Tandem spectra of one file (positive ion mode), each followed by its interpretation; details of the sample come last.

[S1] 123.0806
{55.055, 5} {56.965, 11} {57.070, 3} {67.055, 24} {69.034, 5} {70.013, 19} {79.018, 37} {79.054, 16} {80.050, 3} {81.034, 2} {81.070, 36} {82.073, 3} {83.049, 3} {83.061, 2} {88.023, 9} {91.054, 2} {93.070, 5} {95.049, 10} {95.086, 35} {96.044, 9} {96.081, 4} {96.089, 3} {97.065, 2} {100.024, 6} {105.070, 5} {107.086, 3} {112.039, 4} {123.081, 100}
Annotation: Ion C8H11O+, likely [M+H]+ of C8H10O; structure open. Observed at 157 s.
Fragment ions: 55.055 = C4H7+ | 57.070 = C4H9+ | 67.055 = C5H7+ | 69.034 = C4H5O+ | 79.018 = C5H3O+ | 79.054 = C6H7+ | 81.034 = C5H5O+ | 81.070 = C6H9+ | 83.049 = C5H7O+ | 91.054 = C7H7+ | 93.070 = C7H9+ | 95.049 = C6H7O+ | 95.086 = C7H11+ | 97.065 = C6H9O+ | 105.070 = C8H9+ | 123.081 = C8H11O+ (precursor)

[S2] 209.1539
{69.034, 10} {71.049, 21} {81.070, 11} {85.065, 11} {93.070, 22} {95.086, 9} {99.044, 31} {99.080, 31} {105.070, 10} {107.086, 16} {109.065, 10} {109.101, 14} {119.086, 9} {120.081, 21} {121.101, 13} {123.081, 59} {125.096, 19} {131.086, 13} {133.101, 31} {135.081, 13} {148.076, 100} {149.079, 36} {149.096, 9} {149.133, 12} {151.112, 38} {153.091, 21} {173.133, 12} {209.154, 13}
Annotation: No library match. No confident formula. Neutral losses: 2 H2O to 173.133, C4H8 to 153.091, C2H4O2 to 149.133. Small ions: 151.112 C10H15O+, 149.133 C11H17+, 149.096 C10H13O+, 135.081 C9H11O+, 133.101 C10H13+, 125.096 C8H13O+, 123.081 C8H11O+, 121.101 C9H13+, 119.086 C9H11+, 109.101 C8H13+, 109.065 C7H9O+, 107.086 C8H11+, 105.070 C8H9+, 99.080 C6H11O+, 99.044 C5H7O2+, 95.086 C7H11+, 93.070 C7H9+, 85.065 C5H9O+, 81.070 C6H9+, 71.049 C4H7O+, 69.034 C4H5O+. Observed at 160 s.

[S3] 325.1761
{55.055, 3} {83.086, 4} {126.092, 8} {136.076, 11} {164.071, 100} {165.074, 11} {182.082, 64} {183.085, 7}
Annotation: Ion formula probably C16H25N2O5+. This ion alone may not settle the call. Observed at 160 s.
Fragment ions: 126.092 = C7H12NO+ | 136.076 = C8H10NO+ | 164.071 = C9H10NO2+ | 182.082 = C9H12NO3+

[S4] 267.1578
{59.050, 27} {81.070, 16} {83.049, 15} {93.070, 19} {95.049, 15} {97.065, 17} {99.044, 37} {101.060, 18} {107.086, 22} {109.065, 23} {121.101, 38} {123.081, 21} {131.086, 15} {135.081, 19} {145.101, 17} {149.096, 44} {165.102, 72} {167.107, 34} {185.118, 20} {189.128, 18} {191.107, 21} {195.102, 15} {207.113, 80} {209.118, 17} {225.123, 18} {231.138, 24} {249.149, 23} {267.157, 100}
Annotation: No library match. No confident formula. Neutral losses: H2O to 249.149, 2 H2O to 231.138. Small ions: 149.096 C10H13O+, 145.101 C11H13+, 135.081 C9H11O+, 131.086 C10H11+, 123.081 C8H11O+, 121.101 C9H13+, 109.065 C7H9O+, 107.086 C8H11+, 101.060 C5H9O2+, 99.044 C5H7O2+, 97.065 C6H9O+, 95.049 C6H7O+, 93.070 C7H9+, 83.049 C5H7O+, 81.070 C6H9+, 59.050 C3H7O+. Observed at 163 s.

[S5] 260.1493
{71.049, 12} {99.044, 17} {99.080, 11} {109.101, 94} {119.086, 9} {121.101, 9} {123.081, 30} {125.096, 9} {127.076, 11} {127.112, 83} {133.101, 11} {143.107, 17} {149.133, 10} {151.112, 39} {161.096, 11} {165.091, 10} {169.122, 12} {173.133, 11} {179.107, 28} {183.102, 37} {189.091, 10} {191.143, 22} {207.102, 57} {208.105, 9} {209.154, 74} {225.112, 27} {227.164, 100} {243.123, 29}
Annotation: Ion C12H22NO5+, likely [M+NH4]+ of C12H18O5; structure open. Observed at 168 s.
Fragment ions: 71.049 = C4H7O+ | 99.044 = C5H7O2+ | 99.080 = C6H11O+ | 109.101 = C8H13+ | 119.086 = C9H11+ | 121.101 = C9H13+ | 123.081 = C8H11O+ | 125.096 = C8H13O+ | 127.076 = C7H11O2+ | 127.112 = C8H15O+ | 133.101 = C10H13+ | 143.107 = C8H15O2+ | 149.133 = C11H17+ | 151.112 = C10H15O+ | 161.096 = C11H13O+ | 165.091 = C10H13O2+ | 169.122 = C10H17O2+ | 179.107 = C11H15O2+ | 183.102 = C10H15O3+ | 189.091 = C12H13O2+ | 207.102 = C12H15O3+ | 225.112 = C12H17O4+ | 243.123 = C12H19O5+

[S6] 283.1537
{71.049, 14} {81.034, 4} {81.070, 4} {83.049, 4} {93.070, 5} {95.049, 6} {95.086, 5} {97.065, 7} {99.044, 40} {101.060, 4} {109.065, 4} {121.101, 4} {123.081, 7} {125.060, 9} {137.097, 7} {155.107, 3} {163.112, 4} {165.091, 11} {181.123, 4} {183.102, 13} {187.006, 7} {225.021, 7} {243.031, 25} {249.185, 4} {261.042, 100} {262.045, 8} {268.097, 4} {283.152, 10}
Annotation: Ion formula probably C15H23O5+. This scan alone may not settle the call. Much of the strong signal is not assigned to this ion. Observed at 183 s.

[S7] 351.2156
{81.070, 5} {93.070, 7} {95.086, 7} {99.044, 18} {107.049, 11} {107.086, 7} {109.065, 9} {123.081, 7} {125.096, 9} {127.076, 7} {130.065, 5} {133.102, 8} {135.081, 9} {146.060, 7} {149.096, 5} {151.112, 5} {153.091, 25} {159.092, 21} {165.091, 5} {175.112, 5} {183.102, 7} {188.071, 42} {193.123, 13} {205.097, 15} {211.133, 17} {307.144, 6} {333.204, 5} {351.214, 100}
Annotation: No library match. No confident formula. Small ions: 159.092 C10H11N2+, 151.112 C10H15O+, 149.096 C10H13O+, 135.081 C9H11O+, 133.102 C10H13+, 130.065 C9H8N+, 127.076 C7H11O2+, 125.096 C8H13O+, 123.081 C8H11O+, 109.065 C7H9O+, 107.086 C8H11+, 107.049 C7H7O+, 99.044 C5H7O2+, 95.086 C7H11+, 93.070 C7H9+, 81.070 C6H9+. Observed at 208 s.

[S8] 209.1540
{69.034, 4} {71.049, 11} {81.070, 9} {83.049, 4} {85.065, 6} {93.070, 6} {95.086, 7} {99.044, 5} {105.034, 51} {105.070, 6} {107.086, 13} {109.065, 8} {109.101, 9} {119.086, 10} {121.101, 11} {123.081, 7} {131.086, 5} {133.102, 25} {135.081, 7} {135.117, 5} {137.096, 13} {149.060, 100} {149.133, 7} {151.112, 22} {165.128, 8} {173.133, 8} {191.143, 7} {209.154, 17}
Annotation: Ion C13H21O2+, likely [M+H]+ of C13H20O2; structure open. Observed at 209 s.
Fragment ions: 69.034 = C4H5O+ | 71.049 = C4H7O+ | 81.070 = C6H9+ | 83.049 = C5H7O+ | 85.065 = C5H9O+ | 93.070 = C7H9+ | 95.086 = C7H11+ | 99.044 = C5H7O2+ | 105.034 = C7H5O+ | 105.070 = C8H9+ | 107.086 = C8H11+ | 109.065 = C7H9O+ | 109.101 = C8H13+ | 119.086 = C9H11+ | 121.101 = C9H13+ | 123.081 = C8H11O+ | 131.086 = C10H11+ | 133.102 = C10H13+ | 135.081 = C9H11O+ | 135.117 = C10H15+ | 137.096 = C9H13O+ | 149.133 = C11H17+ | 151.112 = C10H15O+ | 165.128 = C11H17O+ | 173.133 = C13H17+ | 191.143 = C13H19O+ | 209.154 = C13H21O2+ (precursor)
Chance of each structure for C13H20O2 [M+H]+: CC(=O)C=CC12OC1(C)CCCC2(C)C: 0.13 | CC1=CC(=O)CC(C)(C)C1C=CC(C)O: 0.06 | not listed: 0.81

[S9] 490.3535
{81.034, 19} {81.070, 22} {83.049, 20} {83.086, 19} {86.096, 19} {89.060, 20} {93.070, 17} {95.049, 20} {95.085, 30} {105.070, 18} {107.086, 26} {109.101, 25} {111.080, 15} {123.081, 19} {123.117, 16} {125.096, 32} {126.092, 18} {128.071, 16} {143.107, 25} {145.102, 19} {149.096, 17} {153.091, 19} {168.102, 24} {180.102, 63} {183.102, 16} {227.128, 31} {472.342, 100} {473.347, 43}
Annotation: Ion formula probably C29H48NO5+. Observed at 211 s.
Fragment ions: 81.034 = C5H5O+ | 81.070 = C6H9+ | 83.049 = C5H7O+ | 83.086 = C6H11+ | 86.096 = C5H12N+ | 93.070 = C7H9+ | 95.049 = C6H7O+ | 95.085 = C7H11+ | 105.070 = C8H9+ | 107.086 = C8H11+ | 109.101 = C8H13+ | 111.080 = C7H11O+ | 123.081 = C8H11O+ | 123.117 = C9H15+ | 125.096 = C8H13O+ | 126.092 = C7H12NO+ | 128.071 = C6H10NO2+ | 143.107 = C8H15O2+ | 145.102 = C11H13+ | 149.096 = C10H13O+ | 153.091 = C9H13O2+ | 168.102 = C9H14NO2+ | 180.102 = C10H14NO2+ | 183.102 = C10H15O3+ | 227.128 = C12H19O4+ | 472.342 = C29H46NO4+

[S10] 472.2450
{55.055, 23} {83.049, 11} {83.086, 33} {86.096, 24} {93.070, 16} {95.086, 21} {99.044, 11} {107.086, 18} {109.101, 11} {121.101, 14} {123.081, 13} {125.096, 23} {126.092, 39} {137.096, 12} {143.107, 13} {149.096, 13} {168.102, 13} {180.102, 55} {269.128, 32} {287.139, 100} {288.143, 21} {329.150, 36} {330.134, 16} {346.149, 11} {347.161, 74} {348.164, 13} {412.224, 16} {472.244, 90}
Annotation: Ion formula probably C25H34N3O6+. Observed at 215 s.
Fragment ions: 55.055 = C4H7+ | 83.049 = C5H7O+ | 83.086 = C6H11+ | 86.096 = C5H12N+ | 93.070 = C7H9+ | 95.086 = C7H11+ | 99.044 = C5H7O2+ | 107.086 = C8H11+ | 109.101 = C8H13+ | 121.101 = C9H13+ | 123.081 = C8H11O+ | 125.096 = C8H13O+ | 126.092 = C7H12NO+ | 137.096 = C9H13O+ | 143.107 = C8H15O2+ | 149.096 = C10H13O+ | 168.102 = C9H14NO2+ | 180.102 = C10H14NO2+ | 269.128 = C16H17N2O2+ | 287.139 = C16H19N2O3+ | 329.150 = C18H21N2O4+ | 330.134 = C18H20NO5+ | 347.161 = C18H23N2O5+ | 412.224 = C23H30N3O4+ | 472.244 = C25H34N3O6+ (precursor)

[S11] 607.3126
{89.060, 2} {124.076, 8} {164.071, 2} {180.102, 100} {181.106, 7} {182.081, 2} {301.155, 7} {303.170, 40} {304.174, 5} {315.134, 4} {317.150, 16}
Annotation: Ion formula probably C33H43N4O7+. Likely class: Tetrapyrroles and derivatives. Observed at 217 s.
Fragment ions: 124.076 = C7H10NO+ | 180.102 = C10H14NO2+ | 301.155 = C17H21N2O3+ | 303.170 = C17H23N2O3+ | 315.134 = C17H19N2O4+ | 317.150 = C17H21N2O4+

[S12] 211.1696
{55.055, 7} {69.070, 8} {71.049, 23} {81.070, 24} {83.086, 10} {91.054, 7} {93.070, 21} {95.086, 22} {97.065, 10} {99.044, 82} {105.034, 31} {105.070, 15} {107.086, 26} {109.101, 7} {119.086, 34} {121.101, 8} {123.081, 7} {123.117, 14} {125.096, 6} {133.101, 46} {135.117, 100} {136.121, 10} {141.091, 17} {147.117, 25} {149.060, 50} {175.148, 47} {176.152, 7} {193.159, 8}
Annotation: Ion C13H23O2+, likely [M+H]+ of C13H22O2; structure open. Observed at 220 s.
Fragment ions: 55.055 = C4H7+ | 69.070 = C5H9+ | 71.049 = C4H7O+ | 81.070 = C6H9+ | 83.086 = C6H11+ | 91.054 = C7H7+ | 93.070 = C7H9+ | 95.086 = C7H11+ | 97.065 = C6H9O+ | 99.044 = C5H7O2+ | 105.070 = C8H9+ | 107.086 = C8H11+ | 109.101 = C8H13+ | 121.101 = C9H13+ | 123.081 = C8H11O+ | 123.117 = C9H15+ | 125.096 = C8H13O+ | 133.101 = C10H13+ | 135.117 = C10H15+ | 141.091 = C8H13O2+ | 147.117 = C11H15+ | 175.148 = C13H19+ | 193.159 = C13H21O+
Chance of each structure for C13H22O2 [M+H]+: 4-(4-hydroxy-2,6,6-trimethylcyclohexen-1-yl)butan-2-one, CC(=O)CCC1=C(C)CC(O)CC1(C)C: 0.06 | C=C1CCC(O)C(C)(C)C1CCC(C)=O: 0.06 | CC(=O)CCC1C2(C)CCC(O2)C1(C)C: 0.05 | not listed: 0.83

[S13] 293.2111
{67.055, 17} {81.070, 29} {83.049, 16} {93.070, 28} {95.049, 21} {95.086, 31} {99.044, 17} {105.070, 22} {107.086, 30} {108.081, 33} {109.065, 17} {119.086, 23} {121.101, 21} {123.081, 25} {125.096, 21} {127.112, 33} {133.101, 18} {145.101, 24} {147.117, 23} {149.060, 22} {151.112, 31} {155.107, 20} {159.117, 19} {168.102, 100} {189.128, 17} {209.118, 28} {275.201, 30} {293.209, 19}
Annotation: Ion C18H29O3+, likely [M+H]+ of C18H28O3; structure open. Observed at 222 s.
Fragment ions: 67.055 = C5H7+ | 81.070 = C6H9+ | 83.049 = C5H7O+ | 93.070 = C7H9+ | 95.049 = C6H7O+ | 95.086 = C7H11+ | 99.044 = C5H7O2+ | 105.070 = C8H9+ | 107.086 = C8H11+ | 109.065 = C7H9O+ | 119.086 = C9H11+ | 121.101 = C9H13+ | 123.081 = C8H11O+ | 125.096 = C8H13O+ | 127.112 = C8H15O+ | 133.101 = C10H13+ | 145.101 = C11H13+ | 147.117 = C11H15+ | 149.060 = C9H9O2+ | 151.112 = C10H15O+ | 155.107 = C9H15O2+ | 159.117 = C12H15+ | 189.128 = C13H17O+ | 209.118 = C12H17O3+ | 275.201 = C18H27O2+ | 293.209 = C18H29O3+ (precursor)

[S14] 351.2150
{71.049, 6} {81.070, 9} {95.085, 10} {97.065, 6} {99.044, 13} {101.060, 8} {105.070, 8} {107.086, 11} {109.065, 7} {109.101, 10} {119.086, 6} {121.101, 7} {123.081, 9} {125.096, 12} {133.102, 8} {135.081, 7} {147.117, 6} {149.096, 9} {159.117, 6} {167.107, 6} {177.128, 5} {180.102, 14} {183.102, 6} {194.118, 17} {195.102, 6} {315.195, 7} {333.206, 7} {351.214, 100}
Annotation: Ion formula probably C18H32NaO5+. This ion alone may not settle the call. Observed at 229 s.
Fragment ions: 71.049 = C4H7O+ | 81.070 = C6H9+ | 95.085 = C7H11+ | 97.065 = C6H9O+ | 99.044 = C5H7O2+ | 101.060 = C5H9O2+ | 105.070 = C8H9+ | 107.086 = C8H11+ | 109.065 = C7H9O+ | 109.101 = C8H13+ | 119.086 = C9H11+ | 121.101 = C9H13+ | 123.081 = C8H11O+ | 125.096 = C8H13O+ | 133.102 = C10H13+ | 135.081 = C9H11O+ | 147.117 = C11H15+ | 149.096 = C10H13O+ | 159.117 = C12H15+ | 167.107 = C10H15O2+ | 177.128 = C12H17O+ | 183.102 = C10H15O3+ | 195.102 = C11H15O3+ | 351.214 = C18H32NaO5+ (precursor)

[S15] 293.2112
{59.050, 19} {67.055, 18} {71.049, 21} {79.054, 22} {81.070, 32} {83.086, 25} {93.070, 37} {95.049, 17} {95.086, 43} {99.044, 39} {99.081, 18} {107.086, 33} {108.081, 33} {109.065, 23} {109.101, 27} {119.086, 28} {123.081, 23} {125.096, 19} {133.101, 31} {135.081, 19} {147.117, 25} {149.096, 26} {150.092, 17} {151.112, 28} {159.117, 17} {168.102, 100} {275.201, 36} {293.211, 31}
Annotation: Ion formula C18H29O3+; adduct and structure open. Observed at 238 s.
Fragment ions: 59.050 = C3H7O+ | 67.055 = C5H7+ | 71.049 = C4H7O+ | 79.054 = C6H7+ | 81.070 = C6H9+ | 83.086 = C6H11+ | 93.070 = C7H9+ | 95.049 = C6H7O+ | 95.086 = C7H11+ | 99.044 = C5H7O2+ | 99.081 = C6H11O+ | 107.086 = C8H11+ | 109.065 = C7H9O+ | 109.101 = C8H13+ | 119.086 = C9H11+ | 123.081 = C8H11O+ | 125.096 = C8H13O+ | 133.101 = C10H13+ | 135.081 = C9H11O+ | 147.117 = C11H15+ | 149.096 = C10H13O+ | 151.112 = C10H15O+ | 159.117 = C12H15+ | 275.201 = C18H27O2+ | 293.211 = C18H29O3+ (precursor)

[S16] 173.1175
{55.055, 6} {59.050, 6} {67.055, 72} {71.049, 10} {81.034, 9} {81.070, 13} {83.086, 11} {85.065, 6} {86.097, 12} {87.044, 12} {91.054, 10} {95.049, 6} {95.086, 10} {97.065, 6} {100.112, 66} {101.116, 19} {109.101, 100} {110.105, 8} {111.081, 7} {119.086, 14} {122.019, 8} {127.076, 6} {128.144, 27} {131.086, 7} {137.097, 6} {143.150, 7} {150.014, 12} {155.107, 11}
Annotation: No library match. No confident formula. Neutral losses: H2O to 155.107, 3 H2O to 119.086, CH2O2 + H2O to 109.101. Small ions: 155.107 C9H15O2+, 127.076 C7H11O2+, 111.081 C7H11O+, 109.101 C8H13+, 100.112 C6H14N+, 97.065 C6H9O+, 95.086 C7H11+, 87.044 C4H7O2+, 85.065 C5H9O+, 83.086 C6H11+, 81.070 C6H9+, 71.049 C4H7O+, 67.055 C5H7+, 59.050 C3H7O+, 55.055 C4H7+. Observed at 251 s.

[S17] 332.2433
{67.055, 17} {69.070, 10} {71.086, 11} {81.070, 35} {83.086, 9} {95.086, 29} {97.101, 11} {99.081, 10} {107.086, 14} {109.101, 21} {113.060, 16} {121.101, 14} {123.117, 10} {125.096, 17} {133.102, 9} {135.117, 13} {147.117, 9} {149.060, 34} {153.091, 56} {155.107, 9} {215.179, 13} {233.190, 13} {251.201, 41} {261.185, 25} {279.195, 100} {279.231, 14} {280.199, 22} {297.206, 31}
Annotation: [M+NH4]+ of C17H30O5; a weak lead is 5-oxoheptadecanedioic acid, O=C(O)CCCCCCCCCCCC(=O)CCCC(=O)O or something close to it. Likely class: Fatty Acyls. Observed at 258 s.
Fragment ions: 67.055 = C5H7+ | 69.070 = C5H9+ | 71.086 = C5H11+ | 81.070 = C6H9+ | 83.086 = C6H11+ | 95.086 = C7H11+ | 97.101 = C7H13+ | 99.081 = C6H11O+ | 107.086 = C8H11+ | 109.101 = C8H13+ | 113.060 = C6H9O2+ | 121.101 = C9H13+ | 123.117 = C9H15+ | 125.096 = C8H13O+ | 133.102 = C10H13+ | 135.117 = C10H15+ | 147.117 = C11H15+ | 149.060 = C9H9O2+ | 153.091 = C9H13O2+ | 155.107 = C9H15O2+ | 215.179 = C16H23+ | 233.190 = C16H25O+ | 251.201 = C16H27O2+ | 261.185 = C17H25O2+ | 279.195 = C17H27O3+ | 297.206 = C17H29O4+
Chance of each structure for C17H30O5 [M+NH4]+: 9-oxoheptadecanedioic acid, O=C(O)CCCCCCCC(=O)CCCCCCCC(=O)O: 0.30 | 5-oxoheptadecanedioic acid, O=C(O)CCCCCCCCCCCC(=O)CCCC(=O)O: 0.04 | 6-oxoheptadecanedioic acid, O=C(O)CCCCCCCCCCC(=O)CCCCC(=O)O: 0.03 | not listed: 0.63

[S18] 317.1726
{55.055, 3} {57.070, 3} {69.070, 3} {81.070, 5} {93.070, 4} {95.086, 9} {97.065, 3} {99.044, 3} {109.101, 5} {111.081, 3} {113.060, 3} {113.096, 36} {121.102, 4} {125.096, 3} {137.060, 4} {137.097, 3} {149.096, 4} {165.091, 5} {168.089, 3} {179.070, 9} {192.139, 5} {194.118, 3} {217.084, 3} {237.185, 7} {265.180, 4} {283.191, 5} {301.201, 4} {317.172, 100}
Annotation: [M+Na]+ of C17H26O4; a weak lead is Embelin, CCCCCCCCCCCC1=C(O)C(=O)C=C(O)C1=O or something close to it. Observed at 263 s.
Fragment ions: 55.055 = C4H7+ | 57.070 = C4H9+ | 69.070 = C5H9+ | 81.070 = C6H9+ | 93.070 = C7H9+ | 95.086 = C7H11+ | 97.065 = C6H9O+ | 99.044 = C5H7O2+ | 109.101 = C8H13+ | 111.081 = C7H11O+ | 113.060 = C6H9O2+ | 113.096 = C7H13O+ | 121.102 = C9H13+ | 125.096 = C8H13O+ | 137.060 = C8H9O2+ | 137.097 = C9H13O+ | 149.096 = C10H13O+ | 165.091 = C10H13O2+ | 179.070 = C10H11O3+ | 217.084 = C11H14NaO3+ | 237.185 = C15H25O2+ | 265.180 = C16H25O3+ | 317.172 = C17H26NaO4+ (precursor)
Chance of each structure for C17H26O4 [M+Na]+: Embelin, CCCCCCCCCCCC1=C(O)C(=O)C=C(O)C1=O: 0.50 | not listed: 0.50

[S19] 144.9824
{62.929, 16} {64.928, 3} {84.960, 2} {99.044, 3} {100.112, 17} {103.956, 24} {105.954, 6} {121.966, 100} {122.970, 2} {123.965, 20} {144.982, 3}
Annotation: Likely inorganic or metal-containing ion. Observed at 265 s.

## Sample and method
Source: Homo sapiens
MS platform: Q Exactive
Study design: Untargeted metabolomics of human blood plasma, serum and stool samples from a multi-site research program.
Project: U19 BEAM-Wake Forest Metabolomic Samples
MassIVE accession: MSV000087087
